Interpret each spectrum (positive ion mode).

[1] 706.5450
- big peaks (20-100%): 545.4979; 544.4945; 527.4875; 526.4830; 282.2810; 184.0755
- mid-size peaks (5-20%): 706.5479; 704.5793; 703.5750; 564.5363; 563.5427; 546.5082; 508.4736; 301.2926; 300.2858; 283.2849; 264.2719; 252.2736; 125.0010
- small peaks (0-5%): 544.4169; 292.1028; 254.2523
Precursor loses C6H10O5 to 544.4945, C6H12O6 to 526.4830. RT 642 s.

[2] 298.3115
- big peaks (20-100%): 256.2642 [C16H34NO+ (loss of C3H6)]
- mid-size peaks (5-20%): 298.3076; 257.2665
Likely formula C19H39NO ([M+H]+, ion C19H40NO+). A better scan would help confirm this. Confidence 0.92. RT 634 s.
Chance of each structure for C19H39NO [M+H]+: 0.30 Palmitoylisopropylamide, CCCCCCCCCCCCCCCC(=O)NC(C)C; 0.03 Hexadecanoic acid propylamide, CCCCCCCCCCCCCCCC(=O)NCCC; 0.67 none of these

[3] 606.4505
- big peaks (20-100%): 606.4493 [C32H65NO7P+ precursor]; 184.0740 [C5H15NO4P+]; 104.1056
- mid-size peaks (5-20%): 603.4117; 590.3805; 503.3633; 436.3789 [C27H50NO3+]; 424.3871; 423.3831 [C27H51O3+]
- small peaks (0-5%): 591.3953; 349.3529; 260.0608; 258.1158; 185.0727; 125.0033; 106.0483
Likely the lipid LPC 24:1 (C32H64NO7P, [M+H]+). A better scan would help confirm this. Confidence 0.71. RT 623 s.

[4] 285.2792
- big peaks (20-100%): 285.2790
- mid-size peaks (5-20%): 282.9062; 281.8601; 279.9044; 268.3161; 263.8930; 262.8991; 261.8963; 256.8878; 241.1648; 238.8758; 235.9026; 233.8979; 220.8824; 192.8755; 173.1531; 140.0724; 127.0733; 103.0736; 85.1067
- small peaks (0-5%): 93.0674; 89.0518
Best ion formula, uncertain: C18H37O2+. RT 657 s.

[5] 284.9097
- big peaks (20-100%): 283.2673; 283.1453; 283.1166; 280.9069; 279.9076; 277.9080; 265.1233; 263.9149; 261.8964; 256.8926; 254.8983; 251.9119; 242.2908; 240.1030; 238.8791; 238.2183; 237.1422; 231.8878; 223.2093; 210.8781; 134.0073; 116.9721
Likely inorganic or metal-containing ion. Confidence 0.65. RT 633 s.

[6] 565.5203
- big peaks (20-100%): 547.5093 [C36H67O3+ (loss of H2O)]; 529.4945; 283.2639 [C18H35O2+]; 265.2535 [C18H33O+]; 247.2414 [C18H31+]
- mid-size peaks (5-20%): 548.5129; 530.5151; 284.2933; 284.2661; 266.2555; 248.2461; 227.2017 [C14H27O2+]; 195.1732; 185.1538 [C11H21O2+]; 171.1352; 163.1500; 139.1151; 135.1194; 121.1024 [C9H13+]; 109.1002; 97.0647 [C6H9O+]; 81.0690
The ion is C36H69O4+. A better scan would help confirm this. Confidence 0.96. RT 613 s.

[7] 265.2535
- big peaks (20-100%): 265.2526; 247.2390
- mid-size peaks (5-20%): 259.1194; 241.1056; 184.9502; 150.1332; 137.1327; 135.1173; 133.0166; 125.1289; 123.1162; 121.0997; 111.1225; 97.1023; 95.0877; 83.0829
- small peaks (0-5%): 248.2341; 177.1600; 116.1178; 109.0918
The ion is C18H33O+. RT 615 s.

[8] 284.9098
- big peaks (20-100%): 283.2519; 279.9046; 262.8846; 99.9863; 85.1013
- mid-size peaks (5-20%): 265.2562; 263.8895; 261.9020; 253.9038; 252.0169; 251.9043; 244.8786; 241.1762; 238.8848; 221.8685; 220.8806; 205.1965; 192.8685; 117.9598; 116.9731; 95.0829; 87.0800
Likely inorganic or metal-containing ion. Confidence 0.65. RT 635 s.

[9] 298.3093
- big peaks (20-100%): 256.2638 [C16H34NO+ (loss of C3H6)]
- mid-size peaks (5-20%): 298.3102 [C19H40NO+ precursor]; 257.2701
Likely formula C19H39NO ([M+H]+, ion C19H40NO+). Confidence 0.99. RT 633 s.
Chance of each structure for C19H39NO [M+H]+: 0.15 Hexadecanoic acid propylamide, CCCCCCCCCCCCCCCC(=O)NCCC; 0.09 Palmitoylisopropylamide, CCCCCCCCCCCCCCCC(=O)NC(C)C; 0.76 none of these

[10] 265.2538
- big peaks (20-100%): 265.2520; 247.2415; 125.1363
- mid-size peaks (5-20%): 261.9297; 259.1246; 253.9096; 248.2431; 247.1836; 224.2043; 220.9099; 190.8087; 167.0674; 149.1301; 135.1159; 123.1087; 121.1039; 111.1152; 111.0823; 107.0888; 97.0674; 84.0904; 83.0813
Best ion formula, uncertain: C18H33O+. RT 615 s.

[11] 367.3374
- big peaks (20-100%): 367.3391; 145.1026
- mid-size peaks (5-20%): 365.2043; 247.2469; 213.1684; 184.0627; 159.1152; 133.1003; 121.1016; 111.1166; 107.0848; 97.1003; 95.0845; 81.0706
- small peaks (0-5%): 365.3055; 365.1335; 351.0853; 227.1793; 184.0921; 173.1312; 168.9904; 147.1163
Best ion formula, uncertain: C27H43+. A better scan would help confirm this. RT 631 s.

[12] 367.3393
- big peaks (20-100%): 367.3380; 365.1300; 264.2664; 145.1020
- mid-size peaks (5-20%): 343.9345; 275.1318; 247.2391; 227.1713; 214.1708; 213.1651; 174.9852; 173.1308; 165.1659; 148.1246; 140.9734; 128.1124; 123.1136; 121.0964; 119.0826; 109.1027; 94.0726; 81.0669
Small ions: 145.1020 C11H13+. RT 627 s.

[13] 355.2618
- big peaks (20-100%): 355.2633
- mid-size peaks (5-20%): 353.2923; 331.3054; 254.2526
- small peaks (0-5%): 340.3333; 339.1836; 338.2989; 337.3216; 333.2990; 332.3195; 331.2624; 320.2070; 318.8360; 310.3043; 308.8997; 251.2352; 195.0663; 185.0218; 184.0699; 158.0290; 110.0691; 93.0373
The ion is C22H36NaO2+. Another ion of the same compound would help confirm this. RT 614 s.

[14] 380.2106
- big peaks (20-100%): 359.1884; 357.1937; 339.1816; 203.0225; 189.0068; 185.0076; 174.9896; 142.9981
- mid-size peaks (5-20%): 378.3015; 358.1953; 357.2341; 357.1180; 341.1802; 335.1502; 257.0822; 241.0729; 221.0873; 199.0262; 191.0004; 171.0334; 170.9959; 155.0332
Likely metal adduct ion. Confidence 0.67. RT 616 s.

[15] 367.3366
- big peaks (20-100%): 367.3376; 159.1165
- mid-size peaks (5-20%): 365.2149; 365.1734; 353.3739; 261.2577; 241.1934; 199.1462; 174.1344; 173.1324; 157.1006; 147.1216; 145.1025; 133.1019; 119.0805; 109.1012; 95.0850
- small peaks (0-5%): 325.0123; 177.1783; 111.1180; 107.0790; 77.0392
Best ion formula, uncertain: C27H43+. RT 630 s.

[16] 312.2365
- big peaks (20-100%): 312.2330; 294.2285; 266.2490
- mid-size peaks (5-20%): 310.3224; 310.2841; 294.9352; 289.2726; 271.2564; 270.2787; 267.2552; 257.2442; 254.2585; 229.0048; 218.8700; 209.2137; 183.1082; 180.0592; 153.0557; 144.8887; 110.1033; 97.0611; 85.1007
Small ions: 85.1007 C6H13+. RT 633 s.

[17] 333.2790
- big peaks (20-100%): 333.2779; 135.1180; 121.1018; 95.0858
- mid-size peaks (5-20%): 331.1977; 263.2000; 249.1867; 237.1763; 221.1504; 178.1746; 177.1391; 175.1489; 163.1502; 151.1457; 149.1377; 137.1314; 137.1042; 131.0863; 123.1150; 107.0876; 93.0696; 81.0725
The ion is C22H37O2+. RT 613 s.

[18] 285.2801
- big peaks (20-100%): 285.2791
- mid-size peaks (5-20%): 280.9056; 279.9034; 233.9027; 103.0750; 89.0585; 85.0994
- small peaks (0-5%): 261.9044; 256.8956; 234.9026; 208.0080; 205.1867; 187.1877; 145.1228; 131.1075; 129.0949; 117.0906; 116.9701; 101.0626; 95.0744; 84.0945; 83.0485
Best ion formula, uncertain: C18H37O2+. A better scan would help confirm this. RT 659 s.

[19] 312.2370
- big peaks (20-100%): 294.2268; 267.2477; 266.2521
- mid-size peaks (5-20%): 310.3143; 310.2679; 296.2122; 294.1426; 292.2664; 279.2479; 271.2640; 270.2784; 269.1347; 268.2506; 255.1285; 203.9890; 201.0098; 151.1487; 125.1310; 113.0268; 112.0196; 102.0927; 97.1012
Precursor loses H2O to 294.2268. Small ions: 151.1487 C11H19+, 97.1012 C7H13+. RT 634 s.

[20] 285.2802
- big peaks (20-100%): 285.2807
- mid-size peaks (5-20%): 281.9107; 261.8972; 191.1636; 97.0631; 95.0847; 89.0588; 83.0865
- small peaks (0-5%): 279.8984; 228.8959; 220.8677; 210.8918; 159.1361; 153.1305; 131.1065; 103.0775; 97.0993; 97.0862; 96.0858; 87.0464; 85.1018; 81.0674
Best ion formula, uncertain: C18H37O2+. RT 660 s.

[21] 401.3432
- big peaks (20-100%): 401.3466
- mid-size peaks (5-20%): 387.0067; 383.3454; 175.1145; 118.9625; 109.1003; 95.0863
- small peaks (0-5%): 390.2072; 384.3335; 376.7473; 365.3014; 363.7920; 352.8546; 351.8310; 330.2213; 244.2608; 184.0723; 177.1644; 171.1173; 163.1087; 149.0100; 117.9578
Small ions: 171.1173 C13H15+, 95.0863 C7H11+. RT 649 s.

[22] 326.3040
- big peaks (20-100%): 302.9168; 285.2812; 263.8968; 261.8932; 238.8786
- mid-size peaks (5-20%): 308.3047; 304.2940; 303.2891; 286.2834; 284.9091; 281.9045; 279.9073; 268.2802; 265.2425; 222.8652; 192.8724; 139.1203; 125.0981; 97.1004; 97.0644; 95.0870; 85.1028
Best ion formula, uncertain: C20H40NO2+. A better scan would help confirm this. Much of the strong signal is not assigned to this ion. RT 663 s.

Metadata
Organism or sample type: Mus musculus
Acquired on: maXis
Preparation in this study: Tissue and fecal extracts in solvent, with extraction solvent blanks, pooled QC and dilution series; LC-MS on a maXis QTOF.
Treatment: Streptococcus with saline
Material: fetal intestine
Data set: CalTech murine model autism study
